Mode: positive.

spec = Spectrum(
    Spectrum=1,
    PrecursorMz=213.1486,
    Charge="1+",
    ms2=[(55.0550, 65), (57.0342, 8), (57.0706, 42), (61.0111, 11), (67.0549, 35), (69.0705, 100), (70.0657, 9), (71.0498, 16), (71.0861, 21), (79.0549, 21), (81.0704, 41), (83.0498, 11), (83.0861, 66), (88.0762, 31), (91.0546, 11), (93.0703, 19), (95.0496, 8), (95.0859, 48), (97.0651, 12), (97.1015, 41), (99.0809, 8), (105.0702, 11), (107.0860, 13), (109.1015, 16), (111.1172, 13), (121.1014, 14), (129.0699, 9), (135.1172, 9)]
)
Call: Likely formula C12H20O3 ([M+H]+, ion C12H21O3+). Estimated probability 0.83. It comes off at 0.2 min.
Peak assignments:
  55.0550 C4H7+
  57.0342 C3H5O+
  57.0706 C4H9+
  67.0549 C5H7+
  69.0705 C5H9+
  71.0498 C4H7O+
  71.0861 C5H11+
  79.0549 C6H7+
  81.0704 C6H9+
  83.0498 C5H7O+
  83.0861 C6H11+
  91.0546 C7H7+
  93.0703 C7H9+
  95.0496 C6H7O+
  95.0859 C7H11+
  97.0651 C6H9O+
  97.1015 C7H13+
  99.0809 C6H11O+
  105.0702 C8H9+
  107.0860 C8H11+
  109.1015 C8H13+
  111.1172 C8H15+
  121.1014 C9H13+
  129.0699 C10H9+
  135.1172 C10H15+

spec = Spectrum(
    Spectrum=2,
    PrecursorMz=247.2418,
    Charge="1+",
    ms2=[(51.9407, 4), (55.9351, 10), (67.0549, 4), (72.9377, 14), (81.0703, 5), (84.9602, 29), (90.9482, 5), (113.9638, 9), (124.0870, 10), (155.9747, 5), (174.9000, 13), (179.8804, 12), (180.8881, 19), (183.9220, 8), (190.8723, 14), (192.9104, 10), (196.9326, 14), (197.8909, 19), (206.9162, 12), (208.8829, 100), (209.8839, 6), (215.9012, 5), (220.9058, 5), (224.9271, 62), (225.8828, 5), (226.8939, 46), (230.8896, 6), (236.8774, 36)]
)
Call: Composition C18H31+; not identified further. A better scan would help confirm this. Much of the strong signal is not assigned to this ion. It comes off at 0.2 min.

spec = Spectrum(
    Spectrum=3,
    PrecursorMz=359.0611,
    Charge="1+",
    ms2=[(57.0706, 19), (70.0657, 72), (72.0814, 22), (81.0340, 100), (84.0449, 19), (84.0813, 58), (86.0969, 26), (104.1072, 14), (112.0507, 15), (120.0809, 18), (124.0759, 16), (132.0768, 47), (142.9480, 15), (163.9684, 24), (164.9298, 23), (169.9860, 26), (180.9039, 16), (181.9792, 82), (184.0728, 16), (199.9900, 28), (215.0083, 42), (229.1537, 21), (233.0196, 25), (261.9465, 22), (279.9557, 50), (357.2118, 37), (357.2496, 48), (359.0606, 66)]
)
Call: Small ions: 124.0759 C7H10NO+, 120.0809 C8H10N+, 112.0507 C4H6N3O+, 104.1072 C5H14NO+, 86.0969 C5H12N+, 84.0813 C5H10N+, 84.0449 C4H6NO+, 81.0340 C5H5O+, 72.0814 C4H10N+, 70.0657 C4H8N+, 57.0706 C4H9+. Formula: undetermined. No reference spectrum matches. It comes off at 0.5 min.

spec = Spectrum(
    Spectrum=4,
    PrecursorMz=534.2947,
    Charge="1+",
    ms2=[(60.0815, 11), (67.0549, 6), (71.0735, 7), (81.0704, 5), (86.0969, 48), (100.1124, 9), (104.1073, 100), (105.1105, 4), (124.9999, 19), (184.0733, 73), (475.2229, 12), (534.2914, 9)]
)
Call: A weak lead: LPC 16:0, C24H50NO7P, [M+K]+. Estimated probability 0.54. It comes off at 2.9 min.
Peak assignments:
  60.0815 C3H10N+
  67.0549 C5H7+
  81.0704 C6H9+
  86.0969 C5H12N+
  100.1124 C6H14N+
  104.1073 C5H14NO+
  475.2229 C21H41KO7P+
  534.2914 precursor

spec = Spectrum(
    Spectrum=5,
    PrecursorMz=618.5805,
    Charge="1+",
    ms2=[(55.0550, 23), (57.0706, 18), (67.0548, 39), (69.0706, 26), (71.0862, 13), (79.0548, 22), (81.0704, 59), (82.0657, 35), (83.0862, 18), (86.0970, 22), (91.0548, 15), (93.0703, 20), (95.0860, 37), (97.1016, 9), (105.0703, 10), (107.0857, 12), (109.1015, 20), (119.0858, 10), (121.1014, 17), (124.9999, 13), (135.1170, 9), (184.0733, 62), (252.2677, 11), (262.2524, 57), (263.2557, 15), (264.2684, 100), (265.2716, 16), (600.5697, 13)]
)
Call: Small ions: 135.1170 C10H15+, 121.1014 C9H13+, 119.0858 C9H11+, 109.1015 C8H13+, 107.0857 C8H11+, 105.0703 C8H9+, 97.1016 C7H13+, 95.0860 C7H11+, 93.0703 C7H9+, 91.0548 C7H7+, 86.0970 C5H12N+, 83.0862 C6H11+, 82.0657 C5H8N+, 81.0704 C6H9+, 79.0548 C6H7+, 71.0862 C5H11+, 69.0706 C5H9+, 67.0548 C5H7+, 57.0706 C4H9+, 55.0550 C4H7+. Formula: undetermined. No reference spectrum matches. It comes off at 4.2 min.

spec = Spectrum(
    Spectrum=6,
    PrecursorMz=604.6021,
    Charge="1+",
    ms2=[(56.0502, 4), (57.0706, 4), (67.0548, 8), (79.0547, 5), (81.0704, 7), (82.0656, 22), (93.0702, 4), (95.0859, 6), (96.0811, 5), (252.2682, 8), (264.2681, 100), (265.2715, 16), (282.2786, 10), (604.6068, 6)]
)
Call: Composition C40H78NO2+; not identified further. It comes off at 4.7 min.

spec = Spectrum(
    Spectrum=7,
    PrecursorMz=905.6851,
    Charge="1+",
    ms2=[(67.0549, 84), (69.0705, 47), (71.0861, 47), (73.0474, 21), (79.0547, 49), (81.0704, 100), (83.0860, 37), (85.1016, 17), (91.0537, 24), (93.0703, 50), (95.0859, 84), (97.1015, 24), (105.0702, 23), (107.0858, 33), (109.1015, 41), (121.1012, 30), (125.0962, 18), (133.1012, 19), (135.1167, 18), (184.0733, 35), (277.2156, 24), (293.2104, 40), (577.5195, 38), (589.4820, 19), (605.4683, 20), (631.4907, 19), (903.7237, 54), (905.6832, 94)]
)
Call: Small ions: 135.1167 C10H15+, 133.1012 C10H13+, 125.0962 C8H13O+, 121.1012 C9H13+, 109.1015 C8H13+, 107.0858 C8H11+, 105.0702 C8H9+, 97.1015 C7H13+, 95.0859 C7H11+, 93.0703 C7H9+, 85.1016 C6H13+, 83.0860 C6H11+, 81.0704 C6H9+, 79.0547 C6H7+, 71.0861 C5H11+, 69.0705 C5H9+, 67.0549 C5H7+. Formula: undetermined. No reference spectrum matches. It comes off at 4.8 min.

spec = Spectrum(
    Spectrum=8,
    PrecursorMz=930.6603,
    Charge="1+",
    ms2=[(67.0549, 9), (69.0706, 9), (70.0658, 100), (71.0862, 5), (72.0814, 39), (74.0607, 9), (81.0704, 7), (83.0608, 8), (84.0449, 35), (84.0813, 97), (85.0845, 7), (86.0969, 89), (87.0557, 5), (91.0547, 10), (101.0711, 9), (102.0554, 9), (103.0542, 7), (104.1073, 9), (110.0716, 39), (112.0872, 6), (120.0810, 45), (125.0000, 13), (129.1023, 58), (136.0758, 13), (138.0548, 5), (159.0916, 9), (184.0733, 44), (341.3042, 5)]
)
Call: Small ions: 159.0916 C10H11N2+, 120.0810 C8H10N+, 112.0872 C5H10N3+, 110.0716 C5H8N3+, 104.1073 C5H14NO+, 103.0542 C8H7+, 102.0554 C4H8NO2+, 101.0711 C4H9N2O+, 91.0547 C7H7+, 87.0557 C3H7N2O+, 86.0969 C5H12N+, 84.0813 C5H10N+, 84.0449 C4H6NO+, 83.0608 C4H7N2+, 81.0704 C6H9+, 74.0607 C3H8NO+, 72.0814 C4H10N+, 71.0862 C5H11+, 70.0658 C4H8N+, 69.0706 C5H9+, 67.0549 C5H7+. Formula: undetermined. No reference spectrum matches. It comes off at 5.8 min.

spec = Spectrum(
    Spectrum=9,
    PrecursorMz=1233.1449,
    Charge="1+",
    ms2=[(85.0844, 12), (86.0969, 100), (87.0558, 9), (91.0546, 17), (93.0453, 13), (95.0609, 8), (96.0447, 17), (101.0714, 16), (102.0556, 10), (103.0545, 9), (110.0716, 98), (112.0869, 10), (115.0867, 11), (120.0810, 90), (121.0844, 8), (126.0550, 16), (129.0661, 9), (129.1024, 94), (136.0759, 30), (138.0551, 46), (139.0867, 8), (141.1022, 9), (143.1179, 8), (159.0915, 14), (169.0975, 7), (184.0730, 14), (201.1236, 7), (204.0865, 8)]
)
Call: Small ions: 159.0915 C10H11N2+, 129.1024 C6H13N2O+, 129.0661 C5H9N2O2+, 120.0810 C8H10N+, 115.0867 C5H11N2O+, 112.0869 C5H10N3+, 110.0716 C5H8N3+, 103.0545 C8H7+, 102.0556 C4H8NO2+, 101.0714 C4H9N2O+, 96.0447 C5H6NO+, 95.0609 C5H7N2+, 93.0453 C5H5N2+, 91.0546 C7H7+, 87.0558 C3H7N2O+, 86.0969 C5H12N+. Formula: undetermined. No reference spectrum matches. It comes off at 5.9 min.

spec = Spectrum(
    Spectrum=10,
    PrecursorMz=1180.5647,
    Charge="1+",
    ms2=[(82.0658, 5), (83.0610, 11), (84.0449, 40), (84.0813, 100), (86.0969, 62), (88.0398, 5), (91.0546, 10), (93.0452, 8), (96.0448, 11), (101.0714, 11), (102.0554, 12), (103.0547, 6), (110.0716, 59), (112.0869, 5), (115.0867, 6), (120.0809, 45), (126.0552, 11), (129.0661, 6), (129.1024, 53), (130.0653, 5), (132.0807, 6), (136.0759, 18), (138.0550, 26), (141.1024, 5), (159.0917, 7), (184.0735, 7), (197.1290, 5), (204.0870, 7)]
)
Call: Small ions: 159.0917 C10H11N2+, 132.0807 C9H10N+, 130.0653 C9H8N+, 129.0661 C5H9N2O2+, 126.0552 C6H8NO2+, 120.0809 C8H10N+, 115.0867 C5H11N2O+, 112.0869 C5H10N3+, 110.0716 C5H8N3+, 103.0547 C8H7+, 102.0554 C4H8NO2+, 101.0714 C4H9N2O+, 96.0448 C5H6NO+, 93.0452 C5H5N2+, 91.0546 C7H7+, 86.0969 C5H12N+, 84.0813 C5H10N+, 84.0449 C4H6NO+, 83.0610 C4H7N2+, 82.0658 C5H8N+. Formula: undetermined. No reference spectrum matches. It comes off at 6.0 min.

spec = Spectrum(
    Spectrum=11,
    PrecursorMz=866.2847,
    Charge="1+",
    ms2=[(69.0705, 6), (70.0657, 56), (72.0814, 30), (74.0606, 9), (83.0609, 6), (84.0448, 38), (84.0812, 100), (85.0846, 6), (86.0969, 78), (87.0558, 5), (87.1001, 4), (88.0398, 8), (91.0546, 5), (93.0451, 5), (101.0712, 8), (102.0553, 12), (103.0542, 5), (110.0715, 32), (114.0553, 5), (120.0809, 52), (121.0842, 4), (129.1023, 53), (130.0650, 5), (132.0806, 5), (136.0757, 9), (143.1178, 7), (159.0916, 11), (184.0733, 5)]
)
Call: Small ions: 159.0916 C10H11N2+, 132.0806 C9H10N+, 130.0650 C9H8N+, 120.0809 C8H10N+, 110.0715 C5H8N3+, 103.0542 C8H7+, 102.0553 C4H8NO2+, 101.0712 C4H9N2O+, 91.0546 C7H7+, 88.0398 C3H6NO2+, 86.0969 C5H12N+, 84.0812 C5H10N+, 84.0448 C4H6NO+, 83.0609 C4H7N2+, 74.0606 C3H8NO+, 72.0814 C4H10N+, 70.0657 C4H8N+, 69.0705 C5H9+. Formula: undetermined. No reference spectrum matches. It comes off at 6.0 min.

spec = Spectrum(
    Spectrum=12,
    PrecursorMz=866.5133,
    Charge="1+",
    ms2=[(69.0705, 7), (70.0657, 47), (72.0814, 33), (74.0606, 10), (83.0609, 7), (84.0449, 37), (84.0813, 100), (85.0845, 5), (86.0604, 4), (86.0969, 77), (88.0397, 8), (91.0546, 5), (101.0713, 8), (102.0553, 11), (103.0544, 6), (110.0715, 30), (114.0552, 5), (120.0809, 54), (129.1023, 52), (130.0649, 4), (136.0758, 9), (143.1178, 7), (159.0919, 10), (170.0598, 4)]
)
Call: Small ions: 159.0919 C10H11N2+, 120.0809 C8H10N+, 114.0552 C5H8NO2+, 110.0715 C5H8N3+, 103.0544 C8H7+, 102.0553 C4H8NO2+, 101.0713 C4H9N2O+, 88.0397 C3H6NO2+, 86.0969 C5H12N+, 84.0813 C5H10N+, 84.0449 C4H6NO+, 83.0609 C4H7N2+, 74.0606 C3H8NO+, 72.0814 C4H10N+, 70.0657 C4H8N+, 69.0705 C5H9+. Formula: undetermined. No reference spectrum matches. It comes off at 6.0 min.

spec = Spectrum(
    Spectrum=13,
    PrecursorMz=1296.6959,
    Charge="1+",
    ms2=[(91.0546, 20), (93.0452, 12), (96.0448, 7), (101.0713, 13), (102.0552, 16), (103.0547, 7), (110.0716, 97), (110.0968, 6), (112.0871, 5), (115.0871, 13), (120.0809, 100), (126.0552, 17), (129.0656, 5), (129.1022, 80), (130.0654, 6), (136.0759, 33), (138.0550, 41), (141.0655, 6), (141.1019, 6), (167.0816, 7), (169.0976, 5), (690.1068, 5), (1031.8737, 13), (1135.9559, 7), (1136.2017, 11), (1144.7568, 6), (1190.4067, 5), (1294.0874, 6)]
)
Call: Small ions: 169.0976 C8H13N2O2+, 141.0655 C6H9N2O2+, 136.0759 C8H10NO+, 130.0654 C9H8N+, 129.0656 C5H9N2O2+, 126.0552 C6H8NO2+, 120.0809 C8H10N+, 115.0871 C5H11N2O+, 110.0968 C7H12N+, 110.0716 C5H8N3+, 103.0547 C8H7+, 102.0552 C4H8NO2+, 101.0713 C4H9N2O+, 96.0448 C5H6NO+, 93.0452 C5H5N2+, 91.0546 C7H7+. Formula: undetermined. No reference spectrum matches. It comes off at 6.1 min.

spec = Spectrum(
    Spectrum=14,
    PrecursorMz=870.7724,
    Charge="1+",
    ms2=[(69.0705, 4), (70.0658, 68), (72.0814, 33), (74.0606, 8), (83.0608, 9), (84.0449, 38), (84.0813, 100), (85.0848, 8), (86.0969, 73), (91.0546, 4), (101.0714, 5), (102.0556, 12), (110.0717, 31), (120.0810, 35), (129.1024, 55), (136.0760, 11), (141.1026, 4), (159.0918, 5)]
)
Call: Small ions: 136.0760 C8H10NO+, 120.0810 C8H10N+, 110.0717 C5H8N3+, 102.0556 C4H8NO2+, 86.0969 C5H12N+, 84.0813 C5H10N+, 84.0449 C4H6NO+, 83.0608 C4H7N2+, 74.0606 C3H8NO+, 72.0814 C4H10N+, 70.0658 C4H8N+. Formula: undetermined. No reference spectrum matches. It comes off at 6.1 min.

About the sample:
Source: Mus musculus
Acquired on: Q Exactive
This injection: material: heart slices; latitude and longitude as deposited: 35.19 N, 97.44 W; extract: methanol-water (1:1); treatment: vehicle; method: C8 column, positive mode, Q Exactive
Title: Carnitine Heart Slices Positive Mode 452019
